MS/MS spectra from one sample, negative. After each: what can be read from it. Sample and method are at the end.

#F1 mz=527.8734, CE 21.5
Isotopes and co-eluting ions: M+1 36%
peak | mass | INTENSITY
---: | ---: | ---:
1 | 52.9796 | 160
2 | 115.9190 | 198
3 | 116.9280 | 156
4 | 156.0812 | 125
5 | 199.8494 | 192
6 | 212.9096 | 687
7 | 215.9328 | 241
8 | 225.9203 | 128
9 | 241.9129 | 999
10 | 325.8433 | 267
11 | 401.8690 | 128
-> Likely inorganic or metal-containing ion. Retention 1878 s.

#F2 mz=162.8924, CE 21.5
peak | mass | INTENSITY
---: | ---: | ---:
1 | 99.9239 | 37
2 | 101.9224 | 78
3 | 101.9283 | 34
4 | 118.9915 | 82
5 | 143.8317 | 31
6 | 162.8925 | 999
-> Likely inorganic or metal-containing ion. The spectrum may be mixed. Retention 1879 s.

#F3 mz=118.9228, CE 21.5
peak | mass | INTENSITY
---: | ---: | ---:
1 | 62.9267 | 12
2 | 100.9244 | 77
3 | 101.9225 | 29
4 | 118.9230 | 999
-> Likely inorganic or metal-containing ion. A better scan would help confirm this. The spectrum may be mixed. Retention 1880 s.

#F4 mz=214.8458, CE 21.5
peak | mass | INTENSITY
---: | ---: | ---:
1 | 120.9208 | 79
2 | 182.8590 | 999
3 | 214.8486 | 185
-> Likely inorganic or metal-containing ion. A better scan would help confirm this. The spectrum may be mixed. Retention 1882 s.

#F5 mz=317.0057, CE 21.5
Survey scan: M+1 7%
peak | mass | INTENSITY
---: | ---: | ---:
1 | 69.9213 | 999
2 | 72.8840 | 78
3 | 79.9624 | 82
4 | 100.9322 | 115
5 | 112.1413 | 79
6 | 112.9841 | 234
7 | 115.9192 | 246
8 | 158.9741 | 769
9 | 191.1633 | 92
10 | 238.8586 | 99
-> Likely inorganic or metal-containing ion. Retention 1882 s.

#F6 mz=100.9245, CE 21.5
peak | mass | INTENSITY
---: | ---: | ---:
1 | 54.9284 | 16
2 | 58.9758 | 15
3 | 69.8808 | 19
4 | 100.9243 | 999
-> Likely inorganic or metal-containing ion. A better scan would help confirm this. The spectrum may be mixed. Retention 1884 s.

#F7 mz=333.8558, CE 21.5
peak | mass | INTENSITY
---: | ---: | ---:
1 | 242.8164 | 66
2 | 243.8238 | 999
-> Likely inorganic or metal-containing ion. A better scan would help confirm this. Retention 1887 s.

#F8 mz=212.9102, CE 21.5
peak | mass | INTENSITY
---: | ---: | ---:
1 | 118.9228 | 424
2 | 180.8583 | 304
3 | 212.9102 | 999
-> Likely inorganic or metal-containing ion. Retention 1889 s.

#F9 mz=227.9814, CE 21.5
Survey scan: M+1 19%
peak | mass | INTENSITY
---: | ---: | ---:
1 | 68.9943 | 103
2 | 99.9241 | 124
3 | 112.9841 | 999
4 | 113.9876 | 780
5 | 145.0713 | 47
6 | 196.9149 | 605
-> Likely inorganic or metal-containing ion. Retention 1890 s.

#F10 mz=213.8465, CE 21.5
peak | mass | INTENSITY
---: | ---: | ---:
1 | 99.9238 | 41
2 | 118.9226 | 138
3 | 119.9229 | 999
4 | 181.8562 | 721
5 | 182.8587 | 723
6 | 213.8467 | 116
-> Likely inorganic or metal-containing ion. The spectrum may be mixed. Retention 1891 s.

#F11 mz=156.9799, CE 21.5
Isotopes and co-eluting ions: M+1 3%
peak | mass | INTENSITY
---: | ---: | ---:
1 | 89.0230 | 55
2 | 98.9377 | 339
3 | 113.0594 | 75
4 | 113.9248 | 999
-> Likely inorganic or metal-containing ion. Retention 1892 s.

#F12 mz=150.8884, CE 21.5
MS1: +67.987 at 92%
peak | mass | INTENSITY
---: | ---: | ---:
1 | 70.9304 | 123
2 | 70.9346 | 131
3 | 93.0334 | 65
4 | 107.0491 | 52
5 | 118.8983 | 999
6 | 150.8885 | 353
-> Likely inorganic or metal-containing ion. Retention 1894 s.

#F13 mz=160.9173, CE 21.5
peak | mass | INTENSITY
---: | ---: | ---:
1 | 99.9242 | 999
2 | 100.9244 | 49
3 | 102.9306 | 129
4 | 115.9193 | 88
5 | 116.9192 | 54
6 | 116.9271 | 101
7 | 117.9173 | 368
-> Likely inorganic or metal-containing ion. The spectrum may be mixed. Retention 1896 s.

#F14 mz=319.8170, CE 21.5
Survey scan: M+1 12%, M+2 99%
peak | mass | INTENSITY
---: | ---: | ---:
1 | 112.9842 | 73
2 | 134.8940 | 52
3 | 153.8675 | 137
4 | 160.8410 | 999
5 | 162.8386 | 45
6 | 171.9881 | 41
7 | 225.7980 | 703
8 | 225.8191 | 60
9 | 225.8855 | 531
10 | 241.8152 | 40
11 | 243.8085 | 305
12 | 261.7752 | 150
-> Likely inorganic or metal-containing ion. Retention 1896 s.

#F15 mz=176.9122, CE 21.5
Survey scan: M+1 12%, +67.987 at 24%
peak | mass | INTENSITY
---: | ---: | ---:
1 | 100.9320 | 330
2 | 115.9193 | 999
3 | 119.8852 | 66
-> Likely inorganic or metal-containing ion. A better scan would help confirm this. Retention 1896 s.

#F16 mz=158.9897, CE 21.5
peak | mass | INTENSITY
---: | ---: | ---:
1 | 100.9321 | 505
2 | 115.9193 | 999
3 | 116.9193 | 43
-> Likely inorganic or metal-containing ion. The spectrum may be mixed. Retention 1896 s.

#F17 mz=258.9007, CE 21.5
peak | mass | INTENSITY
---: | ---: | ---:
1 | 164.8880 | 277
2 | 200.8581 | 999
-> Likely inorganic or metal-containing ion. A better scan would help confirm this. Retention 1897 s.

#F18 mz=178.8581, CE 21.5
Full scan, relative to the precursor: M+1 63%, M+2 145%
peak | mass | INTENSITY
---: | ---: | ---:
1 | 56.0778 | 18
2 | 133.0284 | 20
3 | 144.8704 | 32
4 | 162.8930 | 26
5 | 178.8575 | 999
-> Likely inorganic or metal-containing ion. A better scan would help confirm this. Retention 1898 s.

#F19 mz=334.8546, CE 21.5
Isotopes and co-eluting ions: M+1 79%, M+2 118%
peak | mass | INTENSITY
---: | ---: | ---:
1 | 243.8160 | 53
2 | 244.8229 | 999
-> Likely inorganic or metal-containing ion. Retention 1899 s.

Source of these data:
Sample origin: Solanum lycopersicum
Instrument: Thermo Q Exactive Plus Orbitrap
Run details: strain: Moneymaker; extract: isopropanol/chloroform/methanol lipid extraction; treatment: hypoxia (48 h waterlogging); material: roots; method: C30 reversed phase, negative mode
Project: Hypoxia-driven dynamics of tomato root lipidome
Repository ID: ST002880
